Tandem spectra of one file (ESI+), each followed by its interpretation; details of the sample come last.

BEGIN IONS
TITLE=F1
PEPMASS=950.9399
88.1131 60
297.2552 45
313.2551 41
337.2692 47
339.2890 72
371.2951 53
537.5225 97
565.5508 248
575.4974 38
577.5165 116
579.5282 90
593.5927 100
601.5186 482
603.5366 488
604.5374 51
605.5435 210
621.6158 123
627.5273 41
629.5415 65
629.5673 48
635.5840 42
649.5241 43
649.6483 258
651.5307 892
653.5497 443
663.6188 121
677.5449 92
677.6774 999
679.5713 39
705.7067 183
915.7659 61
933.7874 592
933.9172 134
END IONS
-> Precursor loses NH3 to 933.9172. Low-mass fragments fit 88.1131 C5H14N+. Retention 12.3 min.

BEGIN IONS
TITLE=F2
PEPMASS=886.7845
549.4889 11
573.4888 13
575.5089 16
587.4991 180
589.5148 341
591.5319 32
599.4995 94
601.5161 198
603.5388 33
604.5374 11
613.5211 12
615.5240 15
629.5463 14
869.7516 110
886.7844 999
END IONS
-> Composition C56H104NO6+; not identified further. Retention 11.3 min.

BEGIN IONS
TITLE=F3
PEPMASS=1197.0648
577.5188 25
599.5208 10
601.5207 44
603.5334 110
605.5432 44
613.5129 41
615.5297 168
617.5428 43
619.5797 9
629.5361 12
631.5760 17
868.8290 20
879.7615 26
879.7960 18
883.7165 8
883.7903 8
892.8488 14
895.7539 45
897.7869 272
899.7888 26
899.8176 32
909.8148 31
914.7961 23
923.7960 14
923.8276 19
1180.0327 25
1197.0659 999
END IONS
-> [M+NH4]+ of C76H138O8; a weak lead is CCCCCCCCC=CCCCCCCCC(=O)OCC(OC(=O)CCCCCCCC=CCCCCCCCC)C(COC(=O)CCCCCCCC=CCCCCCCCC)OC(=O)CCCCCCCC=CCCCCCCCC or something close to it. Retention 11.4 min.

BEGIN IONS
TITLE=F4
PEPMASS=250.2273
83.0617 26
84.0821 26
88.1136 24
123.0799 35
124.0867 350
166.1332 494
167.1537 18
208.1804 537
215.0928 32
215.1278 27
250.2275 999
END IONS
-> Ion C15H28N3+, likely [M+H]+ of C15H27N3; structure open. Retention 12.3 min.
Peak assignments: 250.2275: C15H28N3+ precursor; 208.1804: C12H22N3+ (loss of C3H6); 166.1332: C9H16N3+ (loss of C6H12); 124.0867: C6H10N3+

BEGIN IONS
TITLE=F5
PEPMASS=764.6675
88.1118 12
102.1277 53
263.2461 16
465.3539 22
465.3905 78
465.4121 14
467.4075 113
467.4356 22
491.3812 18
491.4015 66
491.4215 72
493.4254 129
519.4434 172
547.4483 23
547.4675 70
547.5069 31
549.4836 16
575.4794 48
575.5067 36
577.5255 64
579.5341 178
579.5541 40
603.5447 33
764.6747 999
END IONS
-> Low-mass fragments fit 102.1277 C6H16N+, 88.1118 C5H14N+. Retention 12.2 min.

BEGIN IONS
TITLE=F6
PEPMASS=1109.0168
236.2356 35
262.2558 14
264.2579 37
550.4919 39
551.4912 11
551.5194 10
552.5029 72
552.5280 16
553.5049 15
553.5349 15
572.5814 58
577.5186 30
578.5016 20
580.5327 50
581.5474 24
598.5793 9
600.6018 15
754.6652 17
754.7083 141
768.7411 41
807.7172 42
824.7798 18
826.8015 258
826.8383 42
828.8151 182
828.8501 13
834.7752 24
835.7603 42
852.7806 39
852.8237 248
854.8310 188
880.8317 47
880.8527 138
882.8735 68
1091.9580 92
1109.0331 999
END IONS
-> Ion formula probably C72H134NO6+. Class: Glycerolipids. Retention 11.5 min.
Peak assignments: 1109.0331: C72H134NO6+ precursor; 882.8735: C60H114O3+•; 880.8527: C59H110NO3+; 880.8317: C55H110NO6+; 854.8310: C57H108NO3+; 852.7806: C56H102NO4+; 834.7752: C56H100NO3+; 828.8501: C56H110NO2+; 828.8151: C55H106NO3+; 826.8383: C56H108NO2+; 826.8015: C55H104NO3+; 768.7411: C48H98NO5+; 754.7083: C50H92NO3+

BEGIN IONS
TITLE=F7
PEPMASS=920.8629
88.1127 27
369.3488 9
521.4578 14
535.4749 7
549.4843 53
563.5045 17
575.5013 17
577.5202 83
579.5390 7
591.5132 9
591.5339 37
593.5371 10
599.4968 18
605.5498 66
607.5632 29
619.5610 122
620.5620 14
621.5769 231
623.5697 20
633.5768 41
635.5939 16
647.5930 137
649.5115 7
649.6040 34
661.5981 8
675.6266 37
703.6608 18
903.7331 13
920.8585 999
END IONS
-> Composition C58H114NO6+; not identified further. Retention 11.2 min.

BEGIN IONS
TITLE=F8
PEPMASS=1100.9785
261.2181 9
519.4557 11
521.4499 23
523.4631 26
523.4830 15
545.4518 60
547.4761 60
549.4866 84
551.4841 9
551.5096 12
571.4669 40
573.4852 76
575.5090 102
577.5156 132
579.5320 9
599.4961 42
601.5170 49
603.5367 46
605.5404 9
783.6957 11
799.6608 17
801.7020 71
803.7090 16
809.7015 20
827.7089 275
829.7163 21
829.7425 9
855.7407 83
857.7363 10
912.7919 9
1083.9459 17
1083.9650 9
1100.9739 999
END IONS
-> Ion formula probably C69H130NO8+. Retention 11.0 min.

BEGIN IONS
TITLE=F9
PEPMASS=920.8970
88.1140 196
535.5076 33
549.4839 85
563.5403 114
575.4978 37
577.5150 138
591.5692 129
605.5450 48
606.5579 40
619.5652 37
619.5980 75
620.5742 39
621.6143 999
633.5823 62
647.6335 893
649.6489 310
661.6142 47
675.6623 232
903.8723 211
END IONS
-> Composition C59H118NO5+; not identified further. Class: Glycerolipids. Retention 11.7 min.
Peak assignments: 903.8723: C59H115O5+ (loss of NH3); 675.6623: C45H87O3+; 649.6489: C43H85O3+; 647.6335: C43H83O3+; 591.5692: C39H75O3+; 563.5403: C37H71O3+

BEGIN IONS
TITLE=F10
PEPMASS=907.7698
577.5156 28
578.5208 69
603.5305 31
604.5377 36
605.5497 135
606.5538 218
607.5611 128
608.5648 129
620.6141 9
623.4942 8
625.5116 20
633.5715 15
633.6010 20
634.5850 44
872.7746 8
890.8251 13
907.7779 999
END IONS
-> Ion formula probably C57H104NaO6+. Retention 11.4 min.
Peak assignments: 907.7779: C57H104NaO6+ precursor; 633.6010: C45H77O+; 607.5611: C37H76NaO4+; 603.5305: C37H72NaO4+; 577.5156: C35H70NaO4+

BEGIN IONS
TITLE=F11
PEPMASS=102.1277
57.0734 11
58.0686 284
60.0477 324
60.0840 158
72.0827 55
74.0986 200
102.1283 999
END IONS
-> Ion formula probably C6H16N+. Possibly formed in the source. Retention 12.5 min.

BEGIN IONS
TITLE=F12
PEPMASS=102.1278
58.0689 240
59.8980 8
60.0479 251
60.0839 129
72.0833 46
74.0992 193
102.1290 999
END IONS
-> Ion formula probably C6H16N+. Possibly formed in the source. Retention 11.3 min.

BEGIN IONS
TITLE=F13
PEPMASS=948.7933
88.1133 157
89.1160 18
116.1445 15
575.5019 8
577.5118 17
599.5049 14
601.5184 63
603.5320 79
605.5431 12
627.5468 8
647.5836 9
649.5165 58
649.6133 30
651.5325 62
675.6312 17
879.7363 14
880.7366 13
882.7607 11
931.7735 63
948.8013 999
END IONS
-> Composition C61H106NO6+; not identified further. Class: Glycerolipids. Retention 12.7 min.
Peak assignments: 948.8013: C61H106NO6+ precursor; 931.7735: C61H103O6+ (loss of NH3); 882.7607: C56H100NO6+ (loss of C5H6); 880.7366: C56H98NO6+ (loss of C5H8); 675.6312: C44H83O4+; 651.5325: C43H71O4+; 649.6133: C42H81O4+; 649.5165: C43H69O4+; 627.5468: C45H71O+; 603.5320: C39H71O4+; 601.5184: C39H69O4+; 599.5049: C39H67O4+; 575.5019: C37H67O4+

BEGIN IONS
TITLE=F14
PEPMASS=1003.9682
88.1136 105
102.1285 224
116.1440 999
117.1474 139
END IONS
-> Low-mass fragments fit 116.1440 C7H18N+, 102.1285 C6H16N+. Retention 10.9 min.

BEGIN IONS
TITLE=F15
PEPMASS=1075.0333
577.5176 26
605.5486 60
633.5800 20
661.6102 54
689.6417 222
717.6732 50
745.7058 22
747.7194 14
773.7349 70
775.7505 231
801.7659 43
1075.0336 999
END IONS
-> Ion formula probably C69H136NO6+. Retention 12.8 min.
Peak assignments: 1075.0336: C69H136NO6+ precursor; 801.7659: C53H101O4+; 775.7505: C51H99O4+; 773.7349: C51H97O4+; 747.7194: C49H95O4+; 745.7058: C49H93O4+; 717.6732: C47H89O4+; 689.6417: C45H85O4+; 661.6102: C43H81O4+; 633.5800: C41H77O4+; 605.5486: C39H73O4+

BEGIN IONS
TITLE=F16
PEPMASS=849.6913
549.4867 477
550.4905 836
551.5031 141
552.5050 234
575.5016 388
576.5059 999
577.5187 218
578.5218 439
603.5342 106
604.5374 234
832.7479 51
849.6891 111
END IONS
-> Ion formula probably C53H94NaO6+. Retention 12.6 min.

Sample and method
Organism: Homo sapiens
This injection: material: white adipose tissue; method: positive ion mode; time: 7 days; dose: 1 uM
Project: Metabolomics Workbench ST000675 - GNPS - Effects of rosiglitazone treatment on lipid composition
Tags: Metabolomics Workbench, ST000675, MS analysis
